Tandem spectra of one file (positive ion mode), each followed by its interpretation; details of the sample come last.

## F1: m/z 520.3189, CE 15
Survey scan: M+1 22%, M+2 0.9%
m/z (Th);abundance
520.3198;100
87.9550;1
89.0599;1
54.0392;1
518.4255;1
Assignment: Likely multiply charged ion. Another ion of the same compound would help confirm this. Retention time: 8.0 min.

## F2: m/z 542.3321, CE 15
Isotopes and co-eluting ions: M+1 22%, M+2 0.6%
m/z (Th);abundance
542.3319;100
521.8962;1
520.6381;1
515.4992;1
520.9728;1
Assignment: Likely multiply charged ion. Another ion of the same compound would help confirm this. Retention time: 8.0 min.

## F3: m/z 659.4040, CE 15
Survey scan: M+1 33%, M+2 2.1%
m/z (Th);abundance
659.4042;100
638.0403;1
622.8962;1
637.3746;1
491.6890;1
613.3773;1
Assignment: Likely multiply charged ion. Another ion of the same compound would help confirm this. Retention time: 8.1 min.

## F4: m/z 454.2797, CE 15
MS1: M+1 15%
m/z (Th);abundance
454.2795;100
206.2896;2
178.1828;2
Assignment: Likely multiply charged ion. Another ion of the same compound would help confirm this. Retention time: 8.1 min.

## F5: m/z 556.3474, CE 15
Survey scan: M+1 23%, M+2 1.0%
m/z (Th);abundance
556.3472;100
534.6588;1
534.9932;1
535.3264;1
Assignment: Likely multiply charged ion. Another ion of the same compound would help confirm this. Retention time: 8.4 min.

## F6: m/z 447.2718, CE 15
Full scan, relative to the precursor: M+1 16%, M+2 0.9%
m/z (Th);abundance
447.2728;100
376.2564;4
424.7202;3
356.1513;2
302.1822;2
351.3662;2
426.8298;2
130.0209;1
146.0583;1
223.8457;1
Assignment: Likely multiply charged ion. Another ion of the same compound would help confirm this. Retention time: 7.9 min.

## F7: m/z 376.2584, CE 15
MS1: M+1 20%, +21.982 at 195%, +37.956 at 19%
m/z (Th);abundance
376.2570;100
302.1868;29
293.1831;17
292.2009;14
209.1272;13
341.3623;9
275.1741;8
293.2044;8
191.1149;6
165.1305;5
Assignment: Ion formula probably C21H34N3O3+. This scan alone may not settle the call. Retention time: 7.9 min.

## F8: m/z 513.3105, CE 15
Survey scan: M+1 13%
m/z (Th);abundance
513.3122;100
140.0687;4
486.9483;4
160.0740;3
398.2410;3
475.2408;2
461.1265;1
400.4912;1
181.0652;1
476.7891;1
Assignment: Likely multiply charged ion. Another ion of the same compound would help confirm this. Retention time: 7.9 min.

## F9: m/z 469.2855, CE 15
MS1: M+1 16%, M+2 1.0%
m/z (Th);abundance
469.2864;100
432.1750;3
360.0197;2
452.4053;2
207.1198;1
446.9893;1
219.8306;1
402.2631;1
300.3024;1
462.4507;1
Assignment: Likely multiply charged ion. Another ion of the same compound would help confirm this. Retention time: 7.8 min.

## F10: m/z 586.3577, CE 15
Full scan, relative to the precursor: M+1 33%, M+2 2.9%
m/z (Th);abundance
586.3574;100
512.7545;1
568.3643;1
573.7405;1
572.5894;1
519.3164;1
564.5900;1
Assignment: Likely multiply charged ion. Another ion of the same compound would help confirm this. Retention time: 7.9 min.

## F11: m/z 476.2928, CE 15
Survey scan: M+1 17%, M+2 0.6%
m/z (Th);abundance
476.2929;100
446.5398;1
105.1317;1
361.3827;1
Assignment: Likely multiply charged ion. Another ion of the same compound would help confirm this. Retention time: 8.1 min.

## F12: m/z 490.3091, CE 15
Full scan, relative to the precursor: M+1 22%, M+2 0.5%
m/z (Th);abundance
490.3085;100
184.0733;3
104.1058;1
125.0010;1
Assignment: Likely multiply charged ion. Another ion of the same compound would help confirm this. Retention time: 8.5 min.

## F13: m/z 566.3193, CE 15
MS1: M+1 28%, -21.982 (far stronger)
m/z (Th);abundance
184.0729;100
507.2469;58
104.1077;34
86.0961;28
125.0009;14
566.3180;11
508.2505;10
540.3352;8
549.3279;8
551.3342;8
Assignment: Fragments: 507.2469 C25H41NaO7P+, 104.1077 C5H14NO+, 86.0961 C5H12N+. Ion formula probably C28H50NNaO7P+. Retention time: 8.7 min.

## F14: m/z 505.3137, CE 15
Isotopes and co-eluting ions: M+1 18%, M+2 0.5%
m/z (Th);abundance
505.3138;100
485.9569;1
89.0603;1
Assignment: Likely multiply charged ion. Another ion of the same compound would help confirm this. Retention time: 8.3 min.

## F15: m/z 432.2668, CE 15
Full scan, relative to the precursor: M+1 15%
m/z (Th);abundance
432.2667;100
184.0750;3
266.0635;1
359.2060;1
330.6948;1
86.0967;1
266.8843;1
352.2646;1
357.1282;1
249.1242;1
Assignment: No annotation. Retention time: 8.2 min.

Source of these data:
Mass spectrometer: Waters SYNAPT G2-S
